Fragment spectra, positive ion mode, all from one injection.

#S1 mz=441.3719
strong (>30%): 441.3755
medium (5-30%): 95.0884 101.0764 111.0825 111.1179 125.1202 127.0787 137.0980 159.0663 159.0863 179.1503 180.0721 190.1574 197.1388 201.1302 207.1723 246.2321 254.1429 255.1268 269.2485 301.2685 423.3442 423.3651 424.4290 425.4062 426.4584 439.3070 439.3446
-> Tentative composition C30H49O2+. Observed at 8.2 min.

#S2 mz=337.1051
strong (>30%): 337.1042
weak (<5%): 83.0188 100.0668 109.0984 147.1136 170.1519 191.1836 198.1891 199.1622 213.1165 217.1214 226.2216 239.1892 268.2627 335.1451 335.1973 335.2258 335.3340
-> Tentative composition C18H18NaO5+. This ion alone may not settle the call. Observed at 8.1 min.

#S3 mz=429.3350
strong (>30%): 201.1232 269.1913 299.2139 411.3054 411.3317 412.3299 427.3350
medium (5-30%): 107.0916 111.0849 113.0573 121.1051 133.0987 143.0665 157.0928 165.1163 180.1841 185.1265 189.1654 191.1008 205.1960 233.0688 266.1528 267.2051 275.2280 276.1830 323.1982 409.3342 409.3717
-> Tentative composition C28H45O3+. Some main peaks are unassigned, so the spectrum may be mixed. Observed at 8.1 min.

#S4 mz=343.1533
strong (>30%): 163.0741 [C10H11O2+ (piece *CC(C)OC(=O)c1ccccc1)]
medium (5-30%): 97.1007 [C7H13+] 105.0350 [C7H5O+ benzoyl] 150.1350 163.0210 164.0679 166.0235 189.1627 191.1382 197.1307 [C15H17+] 275.1495 307.1841 323.3015 341.2535 341.3443
weak (<5%): 199.0532
-> Likely Di(propylene glycol) dibenzoate, CC(COCC(C)OC(=O)c1ccccc1)OC(=O)c1ccccc1 (C20H22O5, [M+H]+). Observed at 8.1 min.
Possible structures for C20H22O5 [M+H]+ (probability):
  Di(propylene glycol) dibenzoate, CC(COCC(C)OC(=O)c1ccccc1)OC(=O)c1ccccc1: 0.81
  not listed: 0.19

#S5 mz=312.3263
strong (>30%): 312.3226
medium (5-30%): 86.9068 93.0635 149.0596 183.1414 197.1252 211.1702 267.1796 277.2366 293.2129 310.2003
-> Tentative composition C20H42NO+. A better scan would help confirm this. Observed at 8.2 min.

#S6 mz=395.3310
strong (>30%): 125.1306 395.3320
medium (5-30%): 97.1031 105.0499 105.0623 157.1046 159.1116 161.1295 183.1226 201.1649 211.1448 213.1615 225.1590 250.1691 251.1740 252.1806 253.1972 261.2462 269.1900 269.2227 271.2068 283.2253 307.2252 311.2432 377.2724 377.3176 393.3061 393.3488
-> Tentative composition C28H43O+. This ion alone may not settle the call. Observed at 8.1 min.

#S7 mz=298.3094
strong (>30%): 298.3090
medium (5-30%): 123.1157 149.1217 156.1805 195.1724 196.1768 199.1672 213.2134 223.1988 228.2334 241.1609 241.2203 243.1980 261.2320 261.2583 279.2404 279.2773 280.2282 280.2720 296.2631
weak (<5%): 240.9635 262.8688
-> Tentative composition C19H40NO+. A better scan would help confirm this. Observed at 8.1 min.

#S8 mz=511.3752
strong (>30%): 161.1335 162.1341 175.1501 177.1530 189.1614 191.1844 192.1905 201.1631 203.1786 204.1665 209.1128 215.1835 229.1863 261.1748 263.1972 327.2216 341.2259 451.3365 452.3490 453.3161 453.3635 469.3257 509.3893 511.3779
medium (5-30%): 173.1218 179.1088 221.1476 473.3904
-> Tentative composition C33H51O4+. A better scan would help confirm this. Some main peaks are unassigned, so the spectrum may be mixed. Observed at 8.1 min.

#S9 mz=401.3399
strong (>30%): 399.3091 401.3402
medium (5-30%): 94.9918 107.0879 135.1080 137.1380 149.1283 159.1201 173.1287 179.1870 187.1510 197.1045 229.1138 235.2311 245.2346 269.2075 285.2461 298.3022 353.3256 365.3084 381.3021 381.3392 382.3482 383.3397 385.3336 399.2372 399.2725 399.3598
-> Tentative composition C27H45O2+. A better scan would help confirm this. Observed at 8.2 min.

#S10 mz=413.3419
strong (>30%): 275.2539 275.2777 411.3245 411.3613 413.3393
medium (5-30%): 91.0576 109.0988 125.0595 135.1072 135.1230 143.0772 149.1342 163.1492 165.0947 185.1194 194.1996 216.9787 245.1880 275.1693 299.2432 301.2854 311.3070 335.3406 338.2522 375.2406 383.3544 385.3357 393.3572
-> Tentative composition C28H45O2+. A better scan would help confirm this. Some main peaks are unassigned, so the spectrum may be mixed. Observed at 8.0 min.

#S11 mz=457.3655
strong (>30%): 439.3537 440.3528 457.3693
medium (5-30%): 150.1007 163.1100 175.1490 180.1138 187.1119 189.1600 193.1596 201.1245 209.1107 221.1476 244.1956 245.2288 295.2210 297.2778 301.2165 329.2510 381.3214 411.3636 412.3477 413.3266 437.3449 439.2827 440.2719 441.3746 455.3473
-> The ion is C30H49O3+. Observed at 8.1 min.

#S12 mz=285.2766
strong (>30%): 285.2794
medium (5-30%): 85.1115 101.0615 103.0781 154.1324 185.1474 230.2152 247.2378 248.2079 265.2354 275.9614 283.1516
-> Tentative composition C18H37O2+. A better scan would help confirm this. Observed at 8.2 min.

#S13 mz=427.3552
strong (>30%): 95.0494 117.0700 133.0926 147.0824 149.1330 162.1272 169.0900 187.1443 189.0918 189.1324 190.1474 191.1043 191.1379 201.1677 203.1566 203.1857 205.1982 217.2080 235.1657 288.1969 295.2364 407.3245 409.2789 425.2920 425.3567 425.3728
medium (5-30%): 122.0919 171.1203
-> Tentative composition C29H47O2+. A better scan would help confirm this. Some main peaks are unassigned, so the spectrum may be mixed. Observed at 8.0 min.

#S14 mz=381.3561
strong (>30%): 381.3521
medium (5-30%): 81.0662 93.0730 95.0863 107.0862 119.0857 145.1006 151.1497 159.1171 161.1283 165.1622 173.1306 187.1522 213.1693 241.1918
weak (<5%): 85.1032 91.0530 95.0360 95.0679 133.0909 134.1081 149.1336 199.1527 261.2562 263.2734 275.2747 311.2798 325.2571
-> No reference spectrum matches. Formula: undetermined. Low-mass fragments fit 151.1497 C11H19+, 149.1336 C11H17+, 107.0862 C8H11+, 95.0863 C7H11+. Observed at 8.2 min.

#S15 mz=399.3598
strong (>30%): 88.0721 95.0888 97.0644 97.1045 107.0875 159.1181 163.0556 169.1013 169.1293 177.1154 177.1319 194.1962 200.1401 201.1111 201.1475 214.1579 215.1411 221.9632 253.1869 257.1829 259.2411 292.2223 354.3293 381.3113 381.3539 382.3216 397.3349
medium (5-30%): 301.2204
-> Tentative composition C28H47O+. A better scan would help confirm this. Observed at 8.2 min.

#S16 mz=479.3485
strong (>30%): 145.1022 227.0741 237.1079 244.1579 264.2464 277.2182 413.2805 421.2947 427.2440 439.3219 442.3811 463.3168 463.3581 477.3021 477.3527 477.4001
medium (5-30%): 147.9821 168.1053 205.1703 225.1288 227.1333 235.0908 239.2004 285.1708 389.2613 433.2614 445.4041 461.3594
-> Tentative composition C30H48NaO3+. This ion alone may not settle the call. Observed at 8.1 min.

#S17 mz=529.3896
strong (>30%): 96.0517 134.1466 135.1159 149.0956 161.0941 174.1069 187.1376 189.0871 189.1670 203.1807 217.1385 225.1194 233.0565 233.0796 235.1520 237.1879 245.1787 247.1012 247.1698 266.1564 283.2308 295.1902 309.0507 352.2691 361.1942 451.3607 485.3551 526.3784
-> Tentative composition C33H53O5+. A better scan would help confirm this. Some main peaks are unassigned, so the spectrum may be mixed. Observed at 8.1 min.

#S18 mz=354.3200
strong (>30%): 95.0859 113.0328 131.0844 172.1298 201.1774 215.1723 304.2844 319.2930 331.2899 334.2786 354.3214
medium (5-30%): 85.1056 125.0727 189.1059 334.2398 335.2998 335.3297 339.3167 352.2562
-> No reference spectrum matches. Formula: undetermined. Low-mass fragments fit 125.0727 C6H9N2O+, 113.0328 C4H5N2O2+, 95.0859 C7H11+. Observed at 8.0 min.

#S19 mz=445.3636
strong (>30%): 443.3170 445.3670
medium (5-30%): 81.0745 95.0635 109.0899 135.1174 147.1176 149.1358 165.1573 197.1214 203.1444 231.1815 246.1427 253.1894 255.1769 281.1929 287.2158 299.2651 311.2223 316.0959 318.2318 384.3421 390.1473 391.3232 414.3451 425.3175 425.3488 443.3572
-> Tentative composition C29H49O3+. A better scan would help confirm this. Some main peaks are unassigned, so the spectrum may be mixed. Observed at 8.0 min.

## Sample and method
Organism or sample type: Homo sapiens
Acquired on: maXis
Sample metadata: treatment: decomposition of donor body outdoors; material: skin swab; clinical group: deceased; extract: 80% methanol; method: reverse phase C18, positive ESI, maXis II
Data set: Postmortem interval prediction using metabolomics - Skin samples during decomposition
